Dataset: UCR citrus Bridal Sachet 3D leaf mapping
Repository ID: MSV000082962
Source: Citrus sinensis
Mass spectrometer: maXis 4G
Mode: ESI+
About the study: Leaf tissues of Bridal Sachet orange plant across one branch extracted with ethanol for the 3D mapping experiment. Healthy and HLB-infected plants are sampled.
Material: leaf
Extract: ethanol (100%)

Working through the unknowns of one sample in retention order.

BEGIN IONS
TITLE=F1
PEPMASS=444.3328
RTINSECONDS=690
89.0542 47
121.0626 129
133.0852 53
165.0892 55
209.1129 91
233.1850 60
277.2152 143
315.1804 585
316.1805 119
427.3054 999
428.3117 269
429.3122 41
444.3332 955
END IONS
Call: Likely CC(C)(C)CC(C)(C)c1ccc(OCCOCCOCCOCCOCCO)cc1 (C24H42O6, [M+NH4]+). Likely class: Benzene and substituted derivatives. This scan alone may not settle the call.
Peak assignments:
- 444.3332: precursor
- 427.3054: C24H43O6+ (NH3 lost)
- 315.1804: C16H27O6+ (*c1ccc(OCCOCCOCCOCCOCCO)cc1)
Chance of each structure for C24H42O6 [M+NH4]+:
- CC(C)(C)CC(C)(C)c1ccc(OCCOCCOCCOCCOCCO)cc1: 72%
- not listed: 28%

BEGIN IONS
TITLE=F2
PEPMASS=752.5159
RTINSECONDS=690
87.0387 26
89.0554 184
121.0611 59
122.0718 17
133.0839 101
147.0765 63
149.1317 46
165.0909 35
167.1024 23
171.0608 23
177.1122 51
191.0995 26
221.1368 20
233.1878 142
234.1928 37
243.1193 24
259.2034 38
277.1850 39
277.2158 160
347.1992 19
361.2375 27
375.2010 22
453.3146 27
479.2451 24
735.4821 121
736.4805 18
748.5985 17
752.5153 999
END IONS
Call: Ion formula probably C38H74NO13+.
Peak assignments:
- 752.5153: precursor
- 736.4805: C37H70NO13+ (CH4 lost)
- 735.4821: C38H71O13+ (NH3 lost)
- 479.2451: C22H39O11+
- 375.2010: C18H31O8+
- 361.2375: C22H33O4+
- 347.1992: C24H27O2+
- 277.2158: C18H29O2+
- 259.2034: C18H27O+
- 221.1368: C10H21O5+
- 177.1122: C8H17O4+
- 149.1317: C11H17+

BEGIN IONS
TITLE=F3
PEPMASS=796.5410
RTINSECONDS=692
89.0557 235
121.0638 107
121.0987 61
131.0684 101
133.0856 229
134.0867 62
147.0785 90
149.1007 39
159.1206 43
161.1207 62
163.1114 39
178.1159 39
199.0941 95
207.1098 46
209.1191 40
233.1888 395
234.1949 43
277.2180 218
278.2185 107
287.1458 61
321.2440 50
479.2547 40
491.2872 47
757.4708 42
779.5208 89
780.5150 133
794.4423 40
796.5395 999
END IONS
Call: The ion is C40H78NO14+. This scan alone may not settle the call.
Peak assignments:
- 796.5395: precursor
- 780.5150: C39H74NO14+ (CH4 lost)
- 491.2872: C24H43O10+
- 287.1458: C14H23O6+
- 199.0941: C10H15O4+
- 163.1114: C11H15O+
- 147.0785: C10H11O+
- 131.0684: C6H11O3+

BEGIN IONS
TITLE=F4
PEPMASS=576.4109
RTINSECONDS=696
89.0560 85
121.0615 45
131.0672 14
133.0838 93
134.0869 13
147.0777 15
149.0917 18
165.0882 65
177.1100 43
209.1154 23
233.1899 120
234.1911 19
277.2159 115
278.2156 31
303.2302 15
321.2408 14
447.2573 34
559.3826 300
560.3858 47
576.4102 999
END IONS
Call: Likely Anapoe-X-114, CC(C)(C)CC(C)(C)c1ccc(OCCOCCOCCOCCOCCOCCOCCOCCO)cc1 (C30H54O9, [M+NH4]+). Likely class: Benzene and substituted derivatives.
Peak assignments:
- 576.4102: precursor
- 559.3826: C30H55O9+ (NH3 lost)
- 447.2573: C22H39O9+ (*c1ccc(OCCOCCOCCOCCOCCOCCOCCOCCO)cc1)
- 303.2302: C20H31O2+
- 277.2159: C18H29O2+ (*CCOCCOc1ccc(C(C)(C)CC(C)(C)C)cc1)
- 209.1154: C12H17O3+
- 177.1100: C8H17O4+ (*CCOCCOCCOCCO)
Chance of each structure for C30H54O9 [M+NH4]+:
- Anapoe-X-114, CC(C)(C)CC(C)(C)c1ccc(OCCOCCOCCOCCOCCOCCOCCOCCO)cc1: 74%
- CCCCCCCCc1ccc(OCCOCCOCCOCCOCCOCCOCCOCCO)cc1: 4%
- not listed: 22%

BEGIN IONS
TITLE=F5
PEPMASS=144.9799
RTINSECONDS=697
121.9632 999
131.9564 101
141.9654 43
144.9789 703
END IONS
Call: Reads as inorganic or metal-containing ion. This scan alone may not settle the call.

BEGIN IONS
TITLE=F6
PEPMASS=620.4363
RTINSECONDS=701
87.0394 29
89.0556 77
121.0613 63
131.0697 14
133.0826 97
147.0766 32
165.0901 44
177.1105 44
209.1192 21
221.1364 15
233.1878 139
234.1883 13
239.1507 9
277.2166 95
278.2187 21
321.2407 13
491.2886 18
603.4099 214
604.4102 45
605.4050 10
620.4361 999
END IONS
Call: [M+NH4]+ of C32H58O10; best candidate, uncertain: Igepal CA, CC(C)(C)CC(C)(C)c1ccc(OCCOCCOCCOCCOCCOCCOCCOCCOCCO)cc1. Likely class: Benzene and substituted derivatives.
Peak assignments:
- 620.4361: precursor
- 603.4099: C32H59O10+ (NH3 lost)
- 321.2407: C20H33O3+
- 277.2166: C18H29O2+
- 221.1364: C10H21O5+
- 177.1105: C8H17O4+
- 131.0697: C6H11O3+
Chance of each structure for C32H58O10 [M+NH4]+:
- Igepal CA, CC(C)(C)CC(C)(C)c1ccc(OCCOCCOCCOCCOCCOCCOCCOCCOCCO)cc1: 58%
- CCCCCCCCc1ccc(OCCOCCOCCOCCOCCOCCOCCOCCOCCO)cc1: 13%
- not listed: 29%

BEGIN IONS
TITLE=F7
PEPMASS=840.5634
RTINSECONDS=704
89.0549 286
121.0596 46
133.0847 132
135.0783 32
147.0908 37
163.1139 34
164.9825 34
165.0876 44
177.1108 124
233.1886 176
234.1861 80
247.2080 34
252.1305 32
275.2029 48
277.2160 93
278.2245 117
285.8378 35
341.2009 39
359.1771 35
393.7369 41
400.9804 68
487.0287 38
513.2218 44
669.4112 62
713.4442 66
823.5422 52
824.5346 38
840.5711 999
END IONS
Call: The ion is C42H82NO15+. This scan alone may not settle the call.

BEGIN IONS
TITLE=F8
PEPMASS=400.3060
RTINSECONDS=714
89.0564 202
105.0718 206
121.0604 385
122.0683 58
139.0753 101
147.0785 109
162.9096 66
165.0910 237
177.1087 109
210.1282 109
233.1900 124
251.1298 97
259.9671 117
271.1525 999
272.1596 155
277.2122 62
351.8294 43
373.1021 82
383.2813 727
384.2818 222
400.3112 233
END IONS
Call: [M+NH4]+ of C22H38O5; best candidate, uncertain: Triton X-45(n=4), CC(C)(C)CC(C)(C)c1ccc(OCCOCCOCCOCCO)cc1. This scan alone may not settle the call.
Peak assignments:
- 383.2813: C22H39O5+ (NH3 lost)
- 271.1525: C14H23O5+
- 210.1282: C15H16N+
- 147.0785: C10H11O+
- 139.0753: C8H11O2+
Chance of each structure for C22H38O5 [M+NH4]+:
- Triton X-45(n=4), CC(C)(C)CC(C)(C)c1ccc(OCCOCCOCCOCCO)cc1: 52%
- not listed: 48%
